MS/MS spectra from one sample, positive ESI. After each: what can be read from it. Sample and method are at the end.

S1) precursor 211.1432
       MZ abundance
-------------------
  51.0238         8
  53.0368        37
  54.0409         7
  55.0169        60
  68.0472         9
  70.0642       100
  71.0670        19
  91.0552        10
[M+H]+ of C11H18N2O2; a weak lead is Cyclo(proline-leucine), CC(C)CC1NC(=O)C2CCCN2C1=O or something close to it. Class: Carboxylic acids and derivatives. (p = 0.56). Observed at 1.3 min.
Candidates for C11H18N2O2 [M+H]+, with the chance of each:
  Cyclo(proline-leucine), CC(C)CC1NC(=O)C2CCCN2C1=O: 0.56
  not listed: 0.44
Peaks:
  51.0238 = C4H3+
  53.0368 = C4H5+
  55.0169 = C3H3O+
  70.0642 = C4H8N+
  91.0552 = C7H7+

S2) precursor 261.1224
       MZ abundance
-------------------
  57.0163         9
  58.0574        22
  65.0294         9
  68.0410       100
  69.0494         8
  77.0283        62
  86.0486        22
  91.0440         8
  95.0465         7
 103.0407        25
Composition C14H17N2O3+; not identified further. A better scan would help confirm this. Much of the strong signal is not assigned to this ion. Observed at 1.1 min.

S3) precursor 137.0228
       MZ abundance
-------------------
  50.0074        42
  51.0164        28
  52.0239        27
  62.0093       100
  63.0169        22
Ion formula probably C7H5O3+. Another ion of the same compound would help confirm this. Much of the strong signal is not assigned to this ion. Observed at 1.1 min.

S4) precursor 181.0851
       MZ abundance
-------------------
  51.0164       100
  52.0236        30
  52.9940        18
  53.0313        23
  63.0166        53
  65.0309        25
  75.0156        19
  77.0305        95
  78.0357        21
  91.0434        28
Ion formula probably C10H13O3+. Much of the strong signal is not assigned to this ion. Observed at 1.1 min.

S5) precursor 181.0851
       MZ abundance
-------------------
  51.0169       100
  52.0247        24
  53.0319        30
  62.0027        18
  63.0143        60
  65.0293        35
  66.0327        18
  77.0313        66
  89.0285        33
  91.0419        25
Ion formula probably C10H13O3+. Much of the strong signal is not assigned to this ion. Observed at 1.1 min.

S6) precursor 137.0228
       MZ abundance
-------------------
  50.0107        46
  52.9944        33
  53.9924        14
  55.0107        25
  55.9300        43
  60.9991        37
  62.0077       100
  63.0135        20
Composition C7H5O3+; not identified further. A better scan would help confirm this. Much of the strong signal is not assigned to this ion. Observed at 1.1 min.

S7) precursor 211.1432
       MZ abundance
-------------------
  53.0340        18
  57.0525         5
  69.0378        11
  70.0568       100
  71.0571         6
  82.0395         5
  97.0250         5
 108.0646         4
Ion formula probably C11H19N2O2+. A better scan would help confirm this. Much of the strong signal is not assigned to this ion. Observed at 1.2 min.

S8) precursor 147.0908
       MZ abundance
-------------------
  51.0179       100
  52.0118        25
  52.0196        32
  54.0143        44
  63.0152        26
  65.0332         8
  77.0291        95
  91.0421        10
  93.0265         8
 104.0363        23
Ion formula probably C9H11N2+. Much of the strong signal is not assigned to this ion. Observed at 1.2 min.

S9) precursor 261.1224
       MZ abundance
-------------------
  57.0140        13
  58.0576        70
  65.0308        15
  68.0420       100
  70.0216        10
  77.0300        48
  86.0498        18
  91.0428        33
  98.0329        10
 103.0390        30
Composition C14H17N2O3+; not identified further. A better scan would help confirm this. Much of the strong signal is not assigned to this ion. Observed at 1.1 min.

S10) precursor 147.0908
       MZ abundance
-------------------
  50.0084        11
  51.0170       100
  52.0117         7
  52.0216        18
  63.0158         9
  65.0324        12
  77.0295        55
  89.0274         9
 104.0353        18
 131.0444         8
Ion formula probably C9H11N2+. Much of the strong signal is not assigned to this ion. Observed at 1.1 min.

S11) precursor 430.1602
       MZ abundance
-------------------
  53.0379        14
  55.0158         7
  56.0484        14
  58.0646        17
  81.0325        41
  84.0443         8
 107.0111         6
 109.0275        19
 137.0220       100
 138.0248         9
Fragments with one fitting formula: 84.0443 C4H6NO+, 58.0646 C3H8N+, 56.0484 C3H6N+. Candidate ion formulas, none certain: C21H24N3O7+ 0.29; C22H28N3O2S2+ 0.13. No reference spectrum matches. Observed at 1.3 min.

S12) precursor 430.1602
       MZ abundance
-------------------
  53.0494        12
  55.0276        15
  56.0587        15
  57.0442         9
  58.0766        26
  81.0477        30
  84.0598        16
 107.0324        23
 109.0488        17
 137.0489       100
Fragments with one fitting formula: 57.0442 C2H5N2+, 55.0276 C2H3N2+. No formula scored well. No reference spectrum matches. Observed at 1.2 min.

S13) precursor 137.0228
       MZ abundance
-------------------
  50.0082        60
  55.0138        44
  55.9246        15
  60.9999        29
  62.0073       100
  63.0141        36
Composition C7H5O3+; not identified further. A better scan would help confirm this. Much of the strong signal is not assigned to this ion. Observed at 1.1 min.

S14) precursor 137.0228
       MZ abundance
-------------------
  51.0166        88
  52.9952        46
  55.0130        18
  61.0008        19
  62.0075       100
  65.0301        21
Ion formula probably C7H5O3+. A better scan would help confirm this. Much of the strong signal is not assigned to this ion. Observed at 1.1 min.

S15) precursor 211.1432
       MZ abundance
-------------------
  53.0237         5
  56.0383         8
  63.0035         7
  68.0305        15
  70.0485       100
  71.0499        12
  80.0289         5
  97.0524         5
Ion formula probably C11H19N2O2+. Much of the strong signal is not assigned to this ion. Observed at 1.3 min.

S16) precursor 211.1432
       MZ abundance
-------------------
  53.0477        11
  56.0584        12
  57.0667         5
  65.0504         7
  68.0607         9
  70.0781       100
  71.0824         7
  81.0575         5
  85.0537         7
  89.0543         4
Likely formula C11H18N2O2 ([M+H]+, ion C11H19N2O2+). (p = 0.72). Observed at 1.2 min.
Candidates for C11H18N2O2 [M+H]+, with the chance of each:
  Cyclo(proline-leucine), CC(C)CC1NC(=O)C2CCCN2C1=O: 0.12
  not listed: 0.88

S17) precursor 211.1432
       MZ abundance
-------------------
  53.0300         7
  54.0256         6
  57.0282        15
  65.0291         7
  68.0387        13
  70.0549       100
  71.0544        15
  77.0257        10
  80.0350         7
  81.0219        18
Ion formula probably C11H19N2O2+. A better scan would help confirm this. Much of the strong signal is not assigned to this ion. Observed at 1.3 min.

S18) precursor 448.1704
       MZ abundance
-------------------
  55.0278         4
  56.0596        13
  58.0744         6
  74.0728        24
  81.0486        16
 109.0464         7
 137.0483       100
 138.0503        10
Candidate ion formulas, none certain: C21H26N3O8+ 0.15. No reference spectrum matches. Observed at 1.3 min.

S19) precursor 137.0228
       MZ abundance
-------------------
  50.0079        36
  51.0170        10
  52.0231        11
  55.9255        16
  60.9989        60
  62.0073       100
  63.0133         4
Composition C7H5O3+; not identified further. A better scan would help confirm this. Much of the strong signal is not assigned to this ion. Observed at 1.1 min.

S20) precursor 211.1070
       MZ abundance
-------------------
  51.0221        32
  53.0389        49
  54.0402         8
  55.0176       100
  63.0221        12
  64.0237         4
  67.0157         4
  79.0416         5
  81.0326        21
Fragments with one fitting formula: 55.0176 C3H3O+, 53.0389 C4H5+. No formula scored well. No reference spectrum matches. Observed at 1.3 min.

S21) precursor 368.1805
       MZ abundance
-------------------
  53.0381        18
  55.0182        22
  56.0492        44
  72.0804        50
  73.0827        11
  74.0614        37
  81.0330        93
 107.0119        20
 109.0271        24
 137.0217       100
Likely formula C17H25N3O6 ([M+H]+, ion C17H26N3O6+). (p = 0.75). Observed at 1.1 min.
Peaks:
  53.0381 = C4H5+
  55.0182 = C3H3O+
  56.0492 = C3H6N+
  72.0804 = C4H10N+
  74.0614 = C3H8NO+
  81.0330 = C5H5O+
  109.0271 = C6H5O2+

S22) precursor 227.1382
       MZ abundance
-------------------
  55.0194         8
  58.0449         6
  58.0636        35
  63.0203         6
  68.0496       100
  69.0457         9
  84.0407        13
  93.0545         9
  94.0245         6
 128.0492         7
[M+H]+ of C11H18N2O3; a weak lead is cyclo(L-Leu-L-4-Hyp), CC(C)CC1NC(=O)C2CC(O)CN2C1=O or something close to it. Class: Carboxylic acids and derivatives. (p = 0.59). Observed at 1.0 min.
Candidates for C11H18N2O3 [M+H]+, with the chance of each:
  cyclo(L-Leu-L-4-Hyp), CC(C)CC1NC(=O)C2CC(O)CN2C1=O: 0.22
  CC(C)CC1NC(=O)C2C(O)CCN2C1=O: 0.06
  CCC(C)C1NC(=O)C2CC(O)CN2C1=O: 0.04
  CCC(C)C1NC(=O)C2C(O)CCN2C1=O: 0.04
  not listed: 0.64
Peaks:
  58.0636 = C3H8N+
  68.0496 = C4H6N+
  69.0457 = C3H5N2+
  93.0545 = C3H9O3+
  128.0492 = C9H6N+ loss of C2H13NO3

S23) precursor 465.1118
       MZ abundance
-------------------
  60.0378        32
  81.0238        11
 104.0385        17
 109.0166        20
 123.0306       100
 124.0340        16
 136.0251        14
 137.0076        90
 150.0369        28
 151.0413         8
Ion formula probably C20H21N2O11+. A better scan would help confirm this. (p = 0.82). Observed at 1.2 min.
Peaks:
  136.0251 = C3H6NO5+
  137.0076 = C3H5O6+

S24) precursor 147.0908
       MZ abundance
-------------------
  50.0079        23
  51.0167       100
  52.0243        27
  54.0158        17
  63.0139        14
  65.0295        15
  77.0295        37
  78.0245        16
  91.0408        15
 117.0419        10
Ion formula probably C9H11N2+. Much of the strong signal is not assigned to this ion. Observed at 1.2 min.

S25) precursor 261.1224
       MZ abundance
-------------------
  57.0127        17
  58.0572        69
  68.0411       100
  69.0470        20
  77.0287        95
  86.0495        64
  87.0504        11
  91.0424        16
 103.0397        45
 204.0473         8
Ion formula probably C14H17N2O3+. A better scan would help confirm this. Much of the strong signal is not assigned to this ion. Observed at 1.1 min.

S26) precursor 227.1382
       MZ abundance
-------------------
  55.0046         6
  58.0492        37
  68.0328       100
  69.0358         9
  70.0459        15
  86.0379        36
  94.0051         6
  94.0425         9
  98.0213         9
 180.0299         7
Ion formula probably C11H19N2O3+. A better scan would help confirm this. Observed at 1.0 min.

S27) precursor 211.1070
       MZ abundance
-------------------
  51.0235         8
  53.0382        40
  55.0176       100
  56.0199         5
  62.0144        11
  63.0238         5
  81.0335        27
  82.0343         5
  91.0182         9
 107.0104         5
Fragments with one fitting formula: 55.0176 C3H3O+, 51.0235 C4H3+. No formula scored well. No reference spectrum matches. Observed at 1.3 min.

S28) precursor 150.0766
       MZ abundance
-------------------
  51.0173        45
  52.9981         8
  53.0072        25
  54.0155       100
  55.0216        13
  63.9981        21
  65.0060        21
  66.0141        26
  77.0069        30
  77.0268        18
Ion formula probably C6H8N5+. A better scan would help confirm this. Much of the strong signal is not assigned to this ion. Observed at 1.2 min.

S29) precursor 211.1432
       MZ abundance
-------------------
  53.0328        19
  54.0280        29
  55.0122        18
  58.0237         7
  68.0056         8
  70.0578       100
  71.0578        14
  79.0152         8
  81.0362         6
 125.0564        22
Composition C11H19N2O2+; not identified further. A better scan would help confirm this. Much of the strong signal is not assigned to this ion. Observed at 1.2 min.

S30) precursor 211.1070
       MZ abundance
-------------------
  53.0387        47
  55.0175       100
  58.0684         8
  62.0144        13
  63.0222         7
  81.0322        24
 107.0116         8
Fragments with one fitting formula: 55.0175 C3H3O+, 53.0387 C4H5+. No formula scored well. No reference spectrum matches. Observed at 1.3 min.

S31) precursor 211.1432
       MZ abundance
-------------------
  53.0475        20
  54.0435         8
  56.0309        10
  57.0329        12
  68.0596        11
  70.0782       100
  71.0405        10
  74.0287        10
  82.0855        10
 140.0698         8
Likely formula C11H18N2O2 ([M+H]+, ion C11H19N2O2+). A better scan would help confirm this. (p = 0.70). Observed at 1.3 min.
Peaks:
  57.0329 = C3H5O+
  140.0698 = C7H10NO2+ loss of C4H9N

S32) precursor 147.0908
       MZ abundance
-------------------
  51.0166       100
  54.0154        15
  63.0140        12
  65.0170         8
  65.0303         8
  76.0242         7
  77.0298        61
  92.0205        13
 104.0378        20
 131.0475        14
Ion formula probably C9H11N2+. Much of the strong signal is not assigned to this ion. Observed at 1.2 min.

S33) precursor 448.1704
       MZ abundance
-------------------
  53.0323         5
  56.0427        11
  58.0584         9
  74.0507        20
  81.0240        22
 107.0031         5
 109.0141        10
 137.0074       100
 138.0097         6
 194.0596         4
Candidate ion formulas, none certain: C19H31NO9P+ 0.13. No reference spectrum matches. Observed at 1.2 min.

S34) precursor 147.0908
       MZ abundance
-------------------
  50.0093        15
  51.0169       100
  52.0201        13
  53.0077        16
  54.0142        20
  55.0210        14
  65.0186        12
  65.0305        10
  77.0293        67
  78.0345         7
Ion formula probably C9H11N2+. Much of the strong signal is not assigned to this ion. Observed at 1.2 min.

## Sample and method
Sample origin: Antarctic bacteria
Mass spectrometer: Agilent QTOF
Preparation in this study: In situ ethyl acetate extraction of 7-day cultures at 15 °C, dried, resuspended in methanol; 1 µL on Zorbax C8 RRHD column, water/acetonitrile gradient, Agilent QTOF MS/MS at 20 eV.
Treatment: lipopolysaccharide (LPS)
Medium: CGA
Title: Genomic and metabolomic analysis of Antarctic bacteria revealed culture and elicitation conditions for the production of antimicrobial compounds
